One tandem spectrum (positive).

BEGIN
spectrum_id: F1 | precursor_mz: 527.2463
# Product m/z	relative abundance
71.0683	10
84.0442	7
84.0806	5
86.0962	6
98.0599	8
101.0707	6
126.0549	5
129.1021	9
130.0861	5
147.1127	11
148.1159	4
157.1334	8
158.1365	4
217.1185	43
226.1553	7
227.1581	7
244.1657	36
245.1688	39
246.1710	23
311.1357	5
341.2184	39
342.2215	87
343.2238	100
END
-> C22H35N6O9+; most likely C22H34N6O9 as [M+H]+. No structure assigned. This scan alone may not settle the call. Confidence 0.90. Retention time: 103 s.
Peak formulas, by exact mass: 311.1357 C13H19N4O5+; 244.1657 C11H22N3O3+; 226.1553 C11H20N3O2+; 217.1185 C9H17N2O4+; 157.1334 C8H17N2O+; 147.1127 C6H15N2O2+; 130.0861 C6H12NO2+; 129.1021 C6H13N2O+; 126.0549 C6H8NO2+; 101.0707 C4H9N2O+; 98.0599 C5H8NO+; 86.0962 C5H12N+; 84.0806 C5H10N+; 84.0442 C4H6NO+
Structure candidates for C22H34N6O9 [M+H]+, most likely first: 16% CC(NC(=O)C1CCC(=O)N1)C(=O)NC(CCC(N)=O)C(=O)N1CCCC1C(=O)NC(C(=O)O)C(C)O (in silico); 84% something else

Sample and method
Organism or sample type: Escherichia coli
MS platform: Orbitrap ID-X
Study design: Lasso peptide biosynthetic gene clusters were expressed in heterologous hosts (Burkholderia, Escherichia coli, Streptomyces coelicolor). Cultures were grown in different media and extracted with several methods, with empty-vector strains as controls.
Medium: LB
Method: Orbitrap ID-X LC-MS/MS
Extract: XAD resin
Project: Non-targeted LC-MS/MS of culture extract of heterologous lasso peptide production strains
